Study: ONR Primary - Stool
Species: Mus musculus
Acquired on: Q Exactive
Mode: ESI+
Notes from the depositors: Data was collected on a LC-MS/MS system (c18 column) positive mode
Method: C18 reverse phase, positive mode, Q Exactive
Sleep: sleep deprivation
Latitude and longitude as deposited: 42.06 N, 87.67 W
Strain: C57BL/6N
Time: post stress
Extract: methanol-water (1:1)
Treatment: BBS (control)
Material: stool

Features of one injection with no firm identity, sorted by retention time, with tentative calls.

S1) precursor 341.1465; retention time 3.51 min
341.1478 100 precursor
217.0708 59 C10H12NNaO3+•
176.0706 12 C10H10NO2+
313.1521 5 C16H22N2NaO3+ loss of CO
55.0184 5 C3H3O+
130.0654 4 C9H8N+
84.0807 3 C5H10N+
204.8838 3
107.0490 3 C7H7O+
211.1132 3
78.1038 2
Tentative composition C17H22N2NaO4+.

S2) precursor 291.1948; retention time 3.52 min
291.1941 100 precursor
166.0861 36
273.1839 28 C18H25O2+ loss of H2O
81.0700 25 C6H9+
149.0957 18 C10H13O+
93.0697 16 C7H9+
107.0856 15 C8H11+
105.0699 14 C8H9+
135.0799 14 C9H11O+
91.0540 14 C7H7+
121.1010 14 C9H13+
67.0544 13 C5H7+
145.1005 13 C11H13+
109.0644 13 C7H9O+
131.0850 13 C10H11+
119.0851 12 C9H11+
147.0799 12 C10H11O+
123.0801 11 C8H11O+
161.0953 11 C11H13O+
95.0852 11 C7H11+
95.0487 11 C6H7O+
79.0542 11 C6H7+
Ion formula C18H27O3+; adduct and structure open.

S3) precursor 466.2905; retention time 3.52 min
466.2902 100 precursor
110.0711 96 C5H8N3+
156.0768 95 C6H10N3O2+
95.0605 6 C5H7N2+
198.7631 6
382.9554 5
105.8537 5
79.0545 5 C6H7+
95.0855 5 C7H11+
Tentative composition C24H40N3O6+.

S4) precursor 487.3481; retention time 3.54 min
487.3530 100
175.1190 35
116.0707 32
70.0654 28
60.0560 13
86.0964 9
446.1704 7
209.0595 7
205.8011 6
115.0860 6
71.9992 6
Small ions: 116.0707 C5H10NO2+, 115.0860 C5H11N2O+, 86.0964 C5H12N+, 70.0654 C4H8N+. Commonly read as 86.0964 (leucine or isoleucine immonium), 70.0654 (proline immonium), though other structures fit. Candidate ion formulas, none certain: C24H47N4O6+, score 0.17.

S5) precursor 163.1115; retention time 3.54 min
163.1116 100 precursor
113.9637 28
139.9818 26
93.0700 26 C7H9+ loss of C4H6O
107.0855 26 C8H11+ loss of C3H4O
145.1010 25 C11H13+ loss of H2O
135.1168 22 C10H15+ loss of CO
121.1013 20 C9H13+ loss of C2H2O
79.0544 18 C6H7+ loss of C5H8O
119.0855 18 C9H11+ loss of C2H4O
121.0651 9 C8H9O+ loss of C3H6
116.9662 9
81.0700 8 C6H9+ loss of C5H6O
131.0492 8
107.0492 8 C7H7O+ loss of C4H8
91.0543 7 C7H7+ loss of C4H8O
140.0296 7
135.0805 6 C9H11O+ loss of C2H4
117.0704 6 C9H9+ loss of C2H6O
131.9744 5
67.0544 5 C5H7+ loss of C6H8O
136.0756 5
Ion formula C11H15O+; adduct and structure open.

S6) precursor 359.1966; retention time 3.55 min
342.1697 100 C20H24NO4+ loss of NH3
324.1591 38 C20H22NO3+ loss of H2O + NH3
359.1952 17 precursor
298.1796 12 C19H24NO2+ loss of CH3NO2
286.1811 9 C18H24NO2+ loss of C2H3NO2
343.1745 8
287.1758 8 C17H23N2O2+ loss of C3H4O2
296.1654 7 C19H22NO2+ loss of CH5NO2
168.0809 4 C12H10N+
144.0809 4 C10H10N+
C20H27N2O4+; most likely C20H26N2O4 as [M+H]+. No structure assigned.
Candidates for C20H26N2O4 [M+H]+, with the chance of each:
- 17% O=C(O)CCCCCCCC1NC(C(=O)O)Cc2c1[nH]c1ccccc21 (in silico)
- 83% something else

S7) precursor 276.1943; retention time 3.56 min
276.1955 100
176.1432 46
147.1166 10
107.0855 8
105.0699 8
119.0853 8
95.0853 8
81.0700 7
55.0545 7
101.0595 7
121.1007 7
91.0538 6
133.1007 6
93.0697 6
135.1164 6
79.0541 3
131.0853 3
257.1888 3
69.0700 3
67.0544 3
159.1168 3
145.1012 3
Small ions: 159.1168 C12H15+, 147.1166 C11H15+, 145.1012 C11H13+, 135.1164 C10H15+, 133.1007 C10H13+, 131.0853 C10H11+, 121.1007 C9H13+, 119.0853 C9H11+, 107.0855 C8H11+, 105.0699 C8H9+, 95.0853 C7H11+, 93.0697 C7H9+, 91.0538 C7H7+, 81.0700 C6H9+, 79.0541 C6H7+, 69.0700 C5H9+, 67.0544 C5H7+, 55.0545 C4H7+. Candidate ion formulas, none certain: C17H26NO2+, score 0.46.

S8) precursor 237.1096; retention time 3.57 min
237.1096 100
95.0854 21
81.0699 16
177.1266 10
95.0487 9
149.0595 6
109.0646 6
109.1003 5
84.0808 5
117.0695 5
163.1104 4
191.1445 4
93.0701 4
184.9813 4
Neutral losses: C2H2O3 to 163.1104. Small ions: 109.1003 C8H13+, 109.0646 C7H9O+, 95.0854 C7H11+, 93.0701 C7H9+, 84.0808 C5H10N+, 81.0699 C6H9+. Commonly read as 84.0808 (lysine or pipecolate immonium), though other structures fit.

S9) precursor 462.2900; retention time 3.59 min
150.0583 100 C5H12NO2S+
133.0318 55 C5H9O2S+
104.0527 45 C4H10NS+
287.2000 26
269.1892 12
102.0542 9 C4H8NO2+
159.1173 8 C12H15+
84.0810 8 C5H10N+
186.8283 7
109.1005 7 C8H13+
126.0216 7 C2H8NO3S+
147.1173 7 C11H15+
100.0525 7
121.0740 7
388.7614 7
56.0500 7 C3H6N+
408.2462 6
Tentative composition C23H44NO6S+. A better scan would help confirm this.

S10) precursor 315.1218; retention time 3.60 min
133.0646 100 C9H9O+
297.1116 18 C18H17O4+ loss of H2O
107.0490 18 C7H7O+
149.0596 15 C9H9O2+
123.0439 12 C7H7O2+
279.1008 11 C18H15O3+ loss of 2 H2O
165.0547 9 C9H9O3+
315.1219 7 precursor
297.0756 5
145.0648 5 C10H9O+
134.0680 4
105.0698 4 C8H9+
Tentatively 6-Hydroxyenterolactone, O=C1OCC(Cc2cccc(O)c2)C1Cc1cc(O)ccc1O or a related isomer (C18H18O5, [M+H]+). Likely class: Furanoid lignans.
Candidates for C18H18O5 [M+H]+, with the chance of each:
- 26% 5-Hydroxyenterolactone, O=C1OCC(Cc2cccc(O)c2)C1Cc1cc(O)cc(O)c1
- 10% 4'-Hydroxyenterolactone, O=C1OCC(Cc2ccc(O)c(O)c2)C1Cc1cccc(O)c1
- 8% 4-Hydroxyenterolactone, O=C1OCC(Cc2cccc(O)c2)C1Cc1ccc(O)c(O)c1
- 4% 6'-Hydroxyenterolactone, O=C1OCC(Cc2cc(O)ccc2O)C1Cc1cccc(O)c1
- 4% 6-Hydroxyenterolactone, O=C1OCC(Cc2cccc(O)c2)C1Cc1cc(O)ccc1O
- 48% something else

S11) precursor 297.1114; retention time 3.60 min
133.0646 100 C9H9O+
297.1110 27 precursor
149.0595 16 C9H9O2+
279.1006 10 C18H15O3+ loss of H2O
165.0543 10 C9H9O3+
105.0697 5 C8H9+
134.0678 4
Ion formula C18H17O4+; adduct and structure open.
Candidates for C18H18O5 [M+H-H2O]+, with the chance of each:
- 24% 4-Hydroxyenterolactone, O=C1OCC(Cc2cccc(O)c2)C1Cc1ccc(O)c(O)c1
- 20% 5-Hydroxyenterolactone, O=C1OCC(Cc2cccc(O)c2)C1Cc1cc(O)cc(O)c1
- 9% 6-Hydroxyenterolactone, O=C1OCC(Cc2cccc(O)c2)C1Cc1cc(O)ccc1O
- 4% 2-Hydroxyenterolactone, O=C1OCC(Cc2cccc(O)c2)C1Cc1cccc(O)c1O
- 43% something else

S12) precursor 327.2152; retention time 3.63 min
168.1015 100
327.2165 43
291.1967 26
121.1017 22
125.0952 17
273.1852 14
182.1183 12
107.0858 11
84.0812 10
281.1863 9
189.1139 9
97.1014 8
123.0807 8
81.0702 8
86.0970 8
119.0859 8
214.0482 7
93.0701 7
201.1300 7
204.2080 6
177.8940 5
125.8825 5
Small ions: 123.0807 C8H11O+, 121.1017 C9H13+, 119.0859 C9H11+, 107.0858 C8H11+, 97.1014 C7H13+, 93.0701 C7H9+, 86.0970 C5H12N+, 84.0812 C5H10N+, 81.0702 C6H9+.

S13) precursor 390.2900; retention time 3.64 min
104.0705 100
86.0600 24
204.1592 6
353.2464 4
Small ions: 104.0705 C4H10NO2+, 86.0600 C4H8NO+.

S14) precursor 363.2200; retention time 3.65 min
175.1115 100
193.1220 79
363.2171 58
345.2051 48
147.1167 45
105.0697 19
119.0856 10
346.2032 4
Small ions: 147.1167 C11H15+, 119.0856 C9H11+, 105.0697 C8H9+.

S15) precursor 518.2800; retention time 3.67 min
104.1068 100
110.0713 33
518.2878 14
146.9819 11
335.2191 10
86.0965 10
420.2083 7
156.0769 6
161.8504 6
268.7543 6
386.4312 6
Small ions: 110.0713 C5H8N3+, 104.1068 C5H14NO+, 86.0965 C5H12N+. Commonly read as 110.0713 (histidine immonium), 104.1068 (choline), though other structures fit.

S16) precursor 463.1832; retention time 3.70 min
463.1826 100 precursor
126.0218 25
337.2519 9
147.1164 6 C11H15+
133.1010 6 C10H13+
269.1900 5 C19H25O+
123.0793 4
250.1133 4
423.9077 4
93.0701 4 C7H9+
149.1335 3
81.9676 3
Likely Diferuloyl putrescine, COc1cc(C=CC(=O)NCCCCNC(=O)C=Cc2ccc(O)c(OC)c2)ccc1O (C24H28N2O6, [M+Na]+). Likely class: Cinnamic acids and derivatives. This ion alone may not settle the call.

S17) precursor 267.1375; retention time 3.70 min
107.0490 100 C7H7O+
133.0645 33 C9H9O+
267.1391 21 precursor
147.0803 18 C10H11O+
159.0806 13 C11H11O+
121.0648 12 C8H9O+
112.0754 8
140.0698 7
222.1124 5
C18H19O2+; most likely C18H18O2 as [M+H]+. No structure assigned.
Candidates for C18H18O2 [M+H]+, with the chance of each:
- 8% 4b,5,6,10b,11,12-hexahydrochrysene-2,8-diol, Oc1ccc2c(c1)CCC1c3ccc(O)cc3CCC21
- 5% Oc1ccc2c(c1)CCC1(C2)Cc2ccc(O)cc2C1
- 4% Oc1ccc2c(c1)CC1(CC2)Cc2ccc(O)cc2C1
- 83% something else

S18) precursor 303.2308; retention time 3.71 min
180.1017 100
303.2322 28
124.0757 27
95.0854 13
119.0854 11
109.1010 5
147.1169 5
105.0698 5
Tentative composition C20H31O2+. A better scan would help confirm this. Some main peaks are unassigned, so the spectrum may be mixed.

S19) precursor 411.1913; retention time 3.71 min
177.0545 100 C10H9O3+ feruloyl acylium
147.0439 37 C9H7O2+ coumaroyl acylium
145.0284 25 C9H5O2+
235.1438 20 C13H19N2O2+ from *NCCCCNC(=O)C=Cc1ccc(O)cc1
265.1540 20 C14H21N2O3+
218.1174 5 C13H16NO2+ from *CCCCNC(=O)C=Cc1ccc(O)cc1
178.0581 5
393.2254 5
Likely COc1cc(C=CC(=O)NCCCCNC(=O)C=Cc2ccc(O)cc2)ccc1O (C23H26N2O5, [M+H]+). Likely class: Cinnamic acids and derivatives.
Candidates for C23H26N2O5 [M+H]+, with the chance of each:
- 71% COc1cc(C=CC(=O)NCCCCNC(=O)C=Cc2ccc(O)cc2)ccc1O
- 4% Coumaroyl feruloylputrescine, COc1cc(C=CC(=O)N(CCCCN)C(=O)C=Cc2ccc(O)cc2)ccc1O
- 25% something else

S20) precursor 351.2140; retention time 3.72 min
351.2140 100 precursor
333.2050 17 C18H30NaO4+ loss of H2O
289.7564 5
323.0938 5
81.0698 3 C6H9+
76.9418 3
Tentative composition C18H32NaO5+.

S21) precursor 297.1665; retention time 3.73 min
297.1662 100 precursor
279.1560 13 C14H24NaO4+ loss of H2O
275.0576 6
67.0548 4 C5H7+
157.1002 3 C12H13+
147.1173 3 C11H15+
133.0652 3 C9H9O+
131.0859 3 C10H11+
135.1319 2
78.9588 2
73.0959 2
Tentative composition C14H26NaO5+. A better scan would help confirm this.

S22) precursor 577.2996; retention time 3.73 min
311.1381 100 C18H19N2O3+
452.2173 49 C25H30N3O5+
164.0701 47 C9H10NO2+
313.1535 47 C18H21N2O3+
166.0862 45 C9H12NO2+
148.0755 43 C9H10NO+
140.0701 36 C7H10NO2+
436.2227 35 C25H30N3O4+
287.1380 35 C16H19N2O3+
312.1458 30 C18H20N2O3+•
291.1688 7 C16H23N2O3+
122.0600 7 C7H8NO+
191.1885 5
124.0756 5 C7H10NO+
180.8973 4
69.0307 4
Tentative composition C32H41N4O6+.
